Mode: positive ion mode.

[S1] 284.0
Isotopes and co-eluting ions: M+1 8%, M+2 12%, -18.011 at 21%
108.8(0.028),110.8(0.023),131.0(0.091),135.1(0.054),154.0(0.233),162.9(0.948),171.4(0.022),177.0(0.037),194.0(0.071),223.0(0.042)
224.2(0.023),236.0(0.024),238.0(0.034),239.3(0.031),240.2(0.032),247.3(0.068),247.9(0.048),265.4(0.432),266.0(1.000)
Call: Ion formula probably C9H18NO3S3+. The call may need more than this one scan. Eluted at 38.3 min. CE 35.

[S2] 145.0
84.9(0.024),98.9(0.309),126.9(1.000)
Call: Ion formula probably C6H9O4+. The call may need more than this one scan. Eluted at 31.0 min. CE 35.

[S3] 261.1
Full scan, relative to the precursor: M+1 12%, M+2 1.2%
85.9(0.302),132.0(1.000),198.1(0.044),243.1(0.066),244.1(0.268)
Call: Ion formula probably C11H21N2O5+. The call may need more than this one scan. Eluted at 32.8 min. CE 35.

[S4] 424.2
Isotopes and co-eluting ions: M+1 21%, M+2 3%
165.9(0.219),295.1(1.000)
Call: Ion formula probably C19H26N3O8+. The call may need more than this one scan. Eluted at 36.9 min. CE 35.

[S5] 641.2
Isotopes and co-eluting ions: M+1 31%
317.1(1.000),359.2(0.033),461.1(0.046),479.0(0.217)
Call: Ion formula probably C28H33O17+. The call may need more than this one scan. Eluted at 40.5 min. CE 35.

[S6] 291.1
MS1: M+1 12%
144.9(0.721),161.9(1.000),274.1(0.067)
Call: Ion formula probably C11H19N2O5S+. The call may need more than this one scan. Eluted at 32.2 min. CE 35.

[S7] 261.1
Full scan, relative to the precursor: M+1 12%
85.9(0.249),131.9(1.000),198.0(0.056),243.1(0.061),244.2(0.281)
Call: Ion formula probably C11H21N2O5+. The call may need more than this one scan. Eluted at 33.9 min. CE 35.

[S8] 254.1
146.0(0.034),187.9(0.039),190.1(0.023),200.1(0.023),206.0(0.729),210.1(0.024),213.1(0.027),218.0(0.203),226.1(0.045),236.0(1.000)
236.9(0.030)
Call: Ion formula probably C12H16NO5+. The call may need more than this one scan. Eluted at 36.4 min. CE 35.

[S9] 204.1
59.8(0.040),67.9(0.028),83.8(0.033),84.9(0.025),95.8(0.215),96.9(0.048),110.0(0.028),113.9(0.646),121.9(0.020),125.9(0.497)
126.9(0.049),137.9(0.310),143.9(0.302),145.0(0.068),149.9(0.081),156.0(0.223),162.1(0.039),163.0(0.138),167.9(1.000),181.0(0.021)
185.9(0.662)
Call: Ion formula probably C8H14NO5+. The call may need more than this one scan. Eluted at 29.7 min. CE 35.

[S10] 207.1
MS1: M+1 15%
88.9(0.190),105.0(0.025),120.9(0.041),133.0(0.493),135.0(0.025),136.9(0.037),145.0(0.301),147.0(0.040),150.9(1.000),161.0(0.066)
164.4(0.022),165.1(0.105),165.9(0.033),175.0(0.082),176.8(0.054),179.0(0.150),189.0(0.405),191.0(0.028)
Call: Ion formula probably C11H15N2O2+. The call may need more than this one scan. Eluted at 29.7 min. CE 35.

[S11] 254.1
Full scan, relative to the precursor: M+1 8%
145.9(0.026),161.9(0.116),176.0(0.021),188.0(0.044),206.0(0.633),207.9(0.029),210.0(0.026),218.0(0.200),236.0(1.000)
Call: Ion formula probably C12H16NO5+. The call may need more than this one scan. Eluted at 30.5 min. CE 35.

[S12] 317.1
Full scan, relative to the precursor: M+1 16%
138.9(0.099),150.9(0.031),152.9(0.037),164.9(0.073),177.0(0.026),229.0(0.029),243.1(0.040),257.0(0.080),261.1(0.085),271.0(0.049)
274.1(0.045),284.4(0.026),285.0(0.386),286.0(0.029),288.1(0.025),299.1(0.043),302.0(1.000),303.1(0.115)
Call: Ion formula probably C16H13O7+. The call may need more than this one scan. Eluted at 40.5 min. CE 35.

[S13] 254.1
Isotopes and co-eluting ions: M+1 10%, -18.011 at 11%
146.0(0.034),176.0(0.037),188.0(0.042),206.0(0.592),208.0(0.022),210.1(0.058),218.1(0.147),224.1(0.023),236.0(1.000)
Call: Ion formula probably C12H16NO5+. The call may need more than this one scan. Eluted at 42.5 min. CE 35.

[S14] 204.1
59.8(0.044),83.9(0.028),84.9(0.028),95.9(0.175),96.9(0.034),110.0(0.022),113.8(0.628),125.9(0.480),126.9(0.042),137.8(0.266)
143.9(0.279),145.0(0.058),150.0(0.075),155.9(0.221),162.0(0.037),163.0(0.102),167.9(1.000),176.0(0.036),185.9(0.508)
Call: Ion formula probably C8H14NO5+. The call may need more than this one scan. Eluted at 31.0 min. CE 35.

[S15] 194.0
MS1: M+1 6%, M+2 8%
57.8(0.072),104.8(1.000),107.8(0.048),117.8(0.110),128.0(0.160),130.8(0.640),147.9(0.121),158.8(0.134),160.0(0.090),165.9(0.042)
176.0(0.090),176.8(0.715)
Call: Ion formula probably C6H12NO2S2+. The call may need more than this one scan. Eluted at 34.8 min. CE 35.

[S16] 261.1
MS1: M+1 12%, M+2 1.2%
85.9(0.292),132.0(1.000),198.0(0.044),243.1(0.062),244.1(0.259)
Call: Ion formula probably C11H21N2O5+. The call may need more than this one scan. Eluted at 33.2 min. CE 35.

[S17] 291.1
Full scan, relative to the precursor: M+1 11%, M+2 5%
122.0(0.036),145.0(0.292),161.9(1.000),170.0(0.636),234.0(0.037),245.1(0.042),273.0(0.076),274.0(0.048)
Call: Ion formula probably C11H19N2O5S+. The call may need more than this one scan. Eluted at 34.1 min. CE 35.

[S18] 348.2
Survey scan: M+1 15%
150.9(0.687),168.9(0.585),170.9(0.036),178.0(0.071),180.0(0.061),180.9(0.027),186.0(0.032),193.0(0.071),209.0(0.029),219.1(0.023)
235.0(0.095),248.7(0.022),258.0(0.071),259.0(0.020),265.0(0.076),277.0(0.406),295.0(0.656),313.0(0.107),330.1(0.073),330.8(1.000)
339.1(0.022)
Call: Ion formula probably C15H26NO8+. The call may need more than this one scan. Eluted at 32.5 min. CE 35.

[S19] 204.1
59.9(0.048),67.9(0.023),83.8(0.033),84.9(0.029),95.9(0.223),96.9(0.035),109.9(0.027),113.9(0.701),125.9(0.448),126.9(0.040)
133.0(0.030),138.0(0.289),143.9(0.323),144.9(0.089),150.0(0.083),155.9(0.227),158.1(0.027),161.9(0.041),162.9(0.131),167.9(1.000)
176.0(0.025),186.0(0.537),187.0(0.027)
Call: Ion formula probably C8H14NO5+. The call may need more than this one scan. Eluted at 30.6 min. CE 35.

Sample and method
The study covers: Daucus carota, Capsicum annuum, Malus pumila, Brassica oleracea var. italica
Acquired on: LTQ-FT (Thermo Fisher Scientific)
This injection: organism: Allium cepa; isolate: KDRI2022_SE62_KP012; tissue: peeled bulb
Project: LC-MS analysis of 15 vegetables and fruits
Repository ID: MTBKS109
